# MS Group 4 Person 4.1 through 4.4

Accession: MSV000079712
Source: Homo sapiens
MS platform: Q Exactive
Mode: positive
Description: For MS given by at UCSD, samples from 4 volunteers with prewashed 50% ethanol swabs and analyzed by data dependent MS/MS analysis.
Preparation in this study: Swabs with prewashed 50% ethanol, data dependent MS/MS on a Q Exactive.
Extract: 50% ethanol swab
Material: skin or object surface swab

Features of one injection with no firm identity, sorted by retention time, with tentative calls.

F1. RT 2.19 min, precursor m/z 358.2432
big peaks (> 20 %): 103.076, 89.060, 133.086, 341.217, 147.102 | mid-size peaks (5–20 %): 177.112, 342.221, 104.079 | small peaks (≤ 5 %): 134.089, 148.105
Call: Likely COCCOCCOCCOCCOCCOCCOCCO (C15H32O8, [M+NH4]+). Class: Organooxygen compounds. (p = 0.76).
Fragment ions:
m/z 341.217 C15H33O8+ (NH3 lost)
m/z 147.102 C7H15O3+ (*CCOCCOCCOC)
m/z 103.076 C5H11O2+ (*CCOCCOC)
m/z 89.060 C4H9O2+
Candidates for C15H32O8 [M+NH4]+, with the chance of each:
COCCOCCOCCOCCOCCOCCOCCO: 76%
not listed: 24%

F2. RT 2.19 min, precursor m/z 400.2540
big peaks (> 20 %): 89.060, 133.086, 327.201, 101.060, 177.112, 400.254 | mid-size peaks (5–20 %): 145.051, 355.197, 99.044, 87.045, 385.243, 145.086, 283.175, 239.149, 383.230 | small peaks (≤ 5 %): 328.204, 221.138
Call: Likely formula C17H34O9 ([M+NH4]+, ion C17H38NO9+). (p = 0.82).
Fragment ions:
m/z 400.254 C17H38NO9+ (precursor)
m/z 383.230 C17H35O9+ (NH3 lost)
m/z 355.197 C15H31O9+ (C2H7N lost)
m/z 327.201 C14H31O8+ (C3H7NO lost)
m/z 283.175 C12H27O7+
m/z 239.149 C10H23O6+
m/z 221.138 C10H21O5+
m/z 145.086 C7H13O3+
m/z 101.060 C5H9O2+
m/z 99.044 C5H7O2+
m/z 89.060 C4H9O2+
m/z 87.045 C4H7O2+
Candidates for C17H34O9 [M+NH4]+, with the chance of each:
CCOC(=O)CCOCCOCCOCCOCCOCCOCCO: 24%
OCCOCCOCCOCCOCCOCCOCCOCC1CO1: 11%
not listed: 65%

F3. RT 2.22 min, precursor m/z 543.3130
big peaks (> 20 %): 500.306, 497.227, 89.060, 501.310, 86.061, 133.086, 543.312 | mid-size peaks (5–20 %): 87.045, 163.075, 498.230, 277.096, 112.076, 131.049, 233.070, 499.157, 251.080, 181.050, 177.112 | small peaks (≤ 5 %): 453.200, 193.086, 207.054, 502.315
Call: Low-mass fragments fit 112.076 C6H10NO+, 89.060 C4H9O2+, 87.045 C4H7O2+, 86.061 C4H8NO+.

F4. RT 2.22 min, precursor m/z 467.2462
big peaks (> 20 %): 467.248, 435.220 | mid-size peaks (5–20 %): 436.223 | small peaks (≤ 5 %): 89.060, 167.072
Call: Tentative composition C19H40NaO11+. This ion alone may not settle the call. (p = 0.71).
Fragment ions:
m/z 467.248 C19H40NaO11+ (precursor)
m/z 435.220 C18H36NaO10+ (CH4O lost)
m/z 89.060 C4H9O2+

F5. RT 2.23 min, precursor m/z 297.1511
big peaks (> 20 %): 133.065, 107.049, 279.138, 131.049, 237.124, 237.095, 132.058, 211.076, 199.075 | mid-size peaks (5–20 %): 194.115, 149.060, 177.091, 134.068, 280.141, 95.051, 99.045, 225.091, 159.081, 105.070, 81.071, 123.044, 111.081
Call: Low-mass fragments fit 123.044 C7H7O2+, 111.081 C7H11O+, 107.049 C7H7O+, 105.070 C8H9+, 99.045 C5H7O2+, 81.071 C6H9+.

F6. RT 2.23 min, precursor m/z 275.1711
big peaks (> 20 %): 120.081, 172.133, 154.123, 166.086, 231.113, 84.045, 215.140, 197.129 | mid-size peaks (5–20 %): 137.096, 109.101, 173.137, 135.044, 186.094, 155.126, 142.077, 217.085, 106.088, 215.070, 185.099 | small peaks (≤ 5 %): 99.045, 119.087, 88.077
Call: Low-mass fragments fit 84.045 C4H6NO+. Tentative formulas, best first: C11H23N4O4+, score 0.36.

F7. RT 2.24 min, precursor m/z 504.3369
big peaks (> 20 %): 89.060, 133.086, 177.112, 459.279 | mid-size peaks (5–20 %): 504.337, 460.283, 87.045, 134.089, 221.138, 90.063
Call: [M+NH4]+ of C22H46O11; best candidate, uncertain: CCOCCOCCOCCOCCOCCOCCOCCOCCOCCOCCO. (p = 0.64).
Fragment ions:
m/z 504.337 C22H50NO11+ (precursor)
m/z 459.279 C20H43O11+ (C2H7N lost)
m/z 221.138 C10H21O5+
m/z 89.060 C4H9O2+
m/z 87.045 C4H7O2+
Candidates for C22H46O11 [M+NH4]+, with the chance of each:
CCOCCOCCOCCOCCOCCOCCOCCOCCOCCOCCO: 64%
OCCOCCOCCOCCOCCCCOCCOCCOCCOCCOCCO: 3%
not listed: 33%

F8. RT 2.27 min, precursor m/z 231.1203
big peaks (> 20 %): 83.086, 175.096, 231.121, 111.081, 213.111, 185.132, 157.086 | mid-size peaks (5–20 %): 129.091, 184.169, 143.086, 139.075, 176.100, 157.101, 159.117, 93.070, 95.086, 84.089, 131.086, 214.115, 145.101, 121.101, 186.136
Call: Neutral losses: H2O to 213.111. Low-mass fragments fit 159.117 C12H15+, 145.101 C11H13+, 143.086 C11H11+, 131.086 C10H11+, 121.101 C9H13+, 95.086 C7H11+, 93.070 C7H9+. Tentative formulas, best first: C9H20NaO5+, score 0.32.

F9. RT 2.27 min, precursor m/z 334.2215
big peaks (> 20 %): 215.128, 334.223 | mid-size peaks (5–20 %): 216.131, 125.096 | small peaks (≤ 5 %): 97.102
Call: Tentative composition C16H32NO6+. A better scan would help confirm this. (p = 0.71).
Fragment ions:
m/z 334.223 C16H32NO6+ (precursor)
m/z 215.128 C11H19O4+
m/z 125.096 C8H13O+
m/z 97.102 C7H13+

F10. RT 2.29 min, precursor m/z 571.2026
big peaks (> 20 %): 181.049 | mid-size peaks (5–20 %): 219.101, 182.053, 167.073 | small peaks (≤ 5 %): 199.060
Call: Likely formula C26H34O14 ([M+H]+, ion C26H35O14+). (p = 0.88).
Fragment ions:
m/z 219.101 C13H15O3+
m/z 199.060 C9H11O5+
m/z 181.049 C9H9O4+

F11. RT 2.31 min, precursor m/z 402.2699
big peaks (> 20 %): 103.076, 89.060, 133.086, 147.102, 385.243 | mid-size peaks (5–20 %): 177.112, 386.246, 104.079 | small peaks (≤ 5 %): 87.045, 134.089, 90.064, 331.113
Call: Likely COCCOCCOCCOCCOCCOCCOCCOCCO (C17H36O9, [M+NH4]+). Class: Organooxygen compounds. (p = 0.77).
Fragment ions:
m/z 385.243 C17H37O9+ (NH3 lost)
m/z 147.102 C7H15O3+ (*CCOCCOCCOC)
m/z 103.076 C5H11O2+ (*CCOCCOC)
m/z 89.060 C4H9O2+
m/z 87.045 C4H7O2+
Candidates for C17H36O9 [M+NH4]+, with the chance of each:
COCCOCCOCCOCCOCCOCCOCCOCCO: 77%
not listed: 23%

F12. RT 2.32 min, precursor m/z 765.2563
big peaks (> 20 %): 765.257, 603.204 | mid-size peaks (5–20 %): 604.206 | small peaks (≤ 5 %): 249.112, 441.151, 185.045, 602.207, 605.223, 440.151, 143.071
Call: Likely Eleutheroside E, COc1cc(C2OCC3C(c4cc(OC)c(OC5OC(CO)C(O)C(O)C5O)c(OC)c4)OCC23)cc(OC)c1OC1OC(CO)C(O)C(O)C1O or a close isomer (C34H46O18, [M+Na]+). (p = 0.83).
Fragment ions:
m/z 765.257 C34H46NaO18+ (precursor)
m/z 603.204 C28H36NaO13+
m/z 441.151 C22H26NaO8+
m/z 249.112 C14H17O4+
m/z 185.045 C8H9O5+
m/z 143.071 C7H11O3+
Candidates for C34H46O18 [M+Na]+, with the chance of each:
Eleutheroside E, COc1cc(C2OCC3C(c4cc(OC)c(OC5OC(CO)C(O)C(O)C5O)c(OC)c4)OCC23)cc(OC)c1OC1OC(CO)C(O)C(O)C1O: 83%
not listed: 17%

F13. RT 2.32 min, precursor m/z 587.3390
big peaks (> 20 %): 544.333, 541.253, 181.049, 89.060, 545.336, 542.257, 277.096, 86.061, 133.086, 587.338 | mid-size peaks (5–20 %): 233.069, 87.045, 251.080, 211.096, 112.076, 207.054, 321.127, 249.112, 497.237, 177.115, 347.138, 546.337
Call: Low-mass fragments fit 112.076 C6H10NO+, 89.060 C4H9O2+, 87.045 C4H7O2+, 86.061 C4H8NO+.

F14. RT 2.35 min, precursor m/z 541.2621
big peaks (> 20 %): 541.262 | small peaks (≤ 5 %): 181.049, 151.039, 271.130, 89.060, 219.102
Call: Likely undecaethylene glycol, OCCOCCOCCOCCOCCOCCOCCOCCOCCOCCOCCO (C22H46O12, [M+K]+). Class: Organooxygen compounds. This ion alone may not settle the call. (p = 0.86).
Fragment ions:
m/z 541.262 C22H46KO12+ (precursor)
m/z 219.102 C13H15O3+
m/z 181.049 C9H9O4+
m/z 151.039 C8H7O3+
m/z 89.060 C4H9O2+ (*CCOCCO)

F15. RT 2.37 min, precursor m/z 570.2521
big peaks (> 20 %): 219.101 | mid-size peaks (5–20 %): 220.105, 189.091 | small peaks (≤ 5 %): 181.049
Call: [M+NH4]+ of C27H36O12; a weak lead is 5'-Methoxyisolariciresinol 3alpha-O-beta-glucopyranoside, COc1cc2c(cc1O)C(c1cc(OC)c(O)c(OC)c1)C(COC1OC(CO)C(O)C(O)C1O)C(CO)C2 or something close to it. (p = 0.53).
Fragment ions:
m/z 219.101 C13H15O3+
m/z 189.091 C12H13O2+
m/z 181.049 C9H9O4+
Candidates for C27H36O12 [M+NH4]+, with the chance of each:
5'-Methoxyisolariciresinol 3alpha-O-beta-glucopyranoside, COc1cc2c(cc1O)C(c1cc(OC)c(O)c(OC)c1)C(COC1OC(CO)C(O)C(O)C1O)C(CO)C2: 18%
Lyoniside, COc1cc(C2c3c(cc(OC)c(O)c3OC)CC(CO)C2COC2OCC(O)C(O)C2O)cc(OC)c1O: 13%
not listed: 69%

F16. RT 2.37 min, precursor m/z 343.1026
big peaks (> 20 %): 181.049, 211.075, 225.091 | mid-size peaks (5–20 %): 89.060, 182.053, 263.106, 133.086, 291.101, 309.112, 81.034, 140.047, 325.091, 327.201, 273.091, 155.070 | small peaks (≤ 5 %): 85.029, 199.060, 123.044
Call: [M+H-H2O]+ of C15H20O10; a weak lead is COc1cc(C(=O)OCC2OC(O)C(O)C(O)C2O)cc(OC)c1O or something close to it. (p = 0.51).
Fragment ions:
m/z 325.091 C15H17O8+ (H2O lost)
m/z 211.075 C14H11O2+
m/z 199.060 C9H11O5+
m/z 181.049 C9H9O4+
m/z 155.070 C8H11O3+
m/z 123.044 C7H7O2+
m/z 89.060 C4H9O2+
m/z 85.029 C4H5O2+
m/z 81.034 C5H5O+
Candidates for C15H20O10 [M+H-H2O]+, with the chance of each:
COc1cc(C(=O)OCC2OC(O)C(O)C(O)C2O)cc(OC)c1O: 38%
Benzoic acid + 1O, 2MeO, O-Hex, COc1cc(C(=O)OC2OC(CO)C(O)C(O)C2O)cc(OC)c1O: 6%
not listed: 56%

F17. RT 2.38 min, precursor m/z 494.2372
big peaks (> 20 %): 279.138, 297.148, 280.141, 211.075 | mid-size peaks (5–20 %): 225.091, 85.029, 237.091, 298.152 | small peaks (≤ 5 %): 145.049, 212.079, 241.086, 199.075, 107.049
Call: Likely formula C25H32O9 ([M+NH4]+, ion C25H36NO9+).

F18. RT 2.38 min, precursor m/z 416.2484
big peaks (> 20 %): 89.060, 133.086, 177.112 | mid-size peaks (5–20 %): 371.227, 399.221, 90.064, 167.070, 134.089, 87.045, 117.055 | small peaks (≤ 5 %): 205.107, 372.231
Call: Likely formula C17H34O10 ([M+NH4]+, ion C17H38NO10+). (p = 0.77).
Fragment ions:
m/z 371.227 C16H35O9+ (CH3NO lost)
m/z 205.107 C9H17O5+
m/z 167.070 C9H11O3+
m/z 117.055 C5H9O3+
m/z 89.060 C4H9O2+
m/z 87.045 C4H7O2+
Candidates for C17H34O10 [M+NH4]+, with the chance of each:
O=C(O)CCOCCOCCOCCOCCOCCOCCOCCO: 17%
O=COCCOCCOCCOCCOCCOCCOCCOCCO (in silico): 8%
not listed: 75%

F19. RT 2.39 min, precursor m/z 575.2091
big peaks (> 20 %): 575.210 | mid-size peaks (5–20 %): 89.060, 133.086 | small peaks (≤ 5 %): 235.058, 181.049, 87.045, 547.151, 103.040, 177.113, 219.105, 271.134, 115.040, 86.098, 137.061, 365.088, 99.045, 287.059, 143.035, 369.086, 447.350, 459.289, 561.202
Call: Likely formula C27H36O12 ([M+Na]+, ion C27H36NaO12+). (p = 0.74).
Fragment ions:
m/z 575.210 C27H36NaO12+ (precursor)
m/z 365.088 C17H17O9+
m/z 271.134 C17H19O3+
m/z 235.058 C10H12NaO5+
m/z 181.049 C9H9O4+
m/z 143.035 C6H7O4+
m/z 137.061 C8H9O2+
m/z 89.060 C4H9O2+
m/z 87.045 C4H7O2+

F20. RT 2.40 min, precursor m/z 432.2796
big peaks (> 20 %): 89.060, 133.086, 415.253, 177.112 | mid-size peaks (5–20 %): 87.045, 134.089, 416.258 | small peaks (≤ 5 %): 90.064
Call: Likely Nonaethylene glycol, OCCOCCOCCOCCOCCOCCOCCOCCOCCO (C18H38O10, [M+NH4]+). Class: Organooxygen compounds. (p = 0.88).
Fragment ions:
m/z 415.253 C18H39O10+ (NH3 lost)
m/z 89.060 C4H9O2+ (*CCOCCO)
m/z 87.045 C4H7O2+
Candidates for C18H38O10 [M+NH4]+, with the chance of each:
Nonaethylene glycol, OCCOCCOCCOCCOCCOCCOCCOCCOCCO: 88%
not listed: 12%

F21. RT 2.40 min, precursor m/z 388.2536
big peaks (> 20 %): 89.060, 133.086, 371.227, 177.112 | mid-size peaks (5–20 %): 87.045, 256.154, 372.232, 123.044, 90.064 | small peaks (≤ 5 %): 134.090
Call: Likely Octaethylene glycol, OCCOCCOCCOCCOCCOCCOCCOCCO (C16H34O9, [M+NH4]+). (p = 0.89).
Fragment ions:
m/z 371.227 C16H35O9+ (NH3 lost)
m/z 256.154 C13H22NO4+
m/z 123.044 C7H7O2+
m/z 89.060 C4H9O2+ (*CCOCCO)
m/z 87.045 C4H7O2+
Candidates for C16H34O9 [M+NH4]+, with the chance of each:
Octaethylene glycol, OCCOCCOCCOCCOCCOCCOCCOCCO: 89%
not listed: 11%

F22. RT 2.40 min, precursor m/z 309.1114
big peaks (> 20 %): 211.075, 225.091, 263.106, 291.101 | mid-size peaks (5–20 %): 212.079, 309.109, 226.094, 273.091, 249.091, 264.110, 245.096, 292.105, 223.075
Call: Likely formula C19H16O4 ([M+H]+, ion C19H17O4+). (p = 0.85).
Fragment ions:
m/z 291.101 C19H15O3+ (H2O lost)
m/z 273.091 C19H13O2+ (2 H2O lost)
m/z 263.106 C18H15O2+ (CH2O2 lost)
m/z 249.091 C17H13O2+ (C2H4O2 lost)
m/z 245.096 C18H13O+ (CH2O2 + H2O lost)
m/z 225.091 C15H13O2+ (C4H4O2 lost)
m/z 223.075 C15H11O2+ (C4H6O2 lost)
m/z 211.075 C14H11O2+ (C5H6O2 lost)
Candidates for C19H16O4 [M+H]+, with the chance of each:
O=C1C=Cc2ccc(O)c(c2)-c2cc(ccc2O)CCC(=O)C1 (in silico): 13%
O=C1C=CC(=O)Cc2ccc(O)c(c2)-c2cc(ccc2O)CC1 (in silico): 4%
not listed: 83%
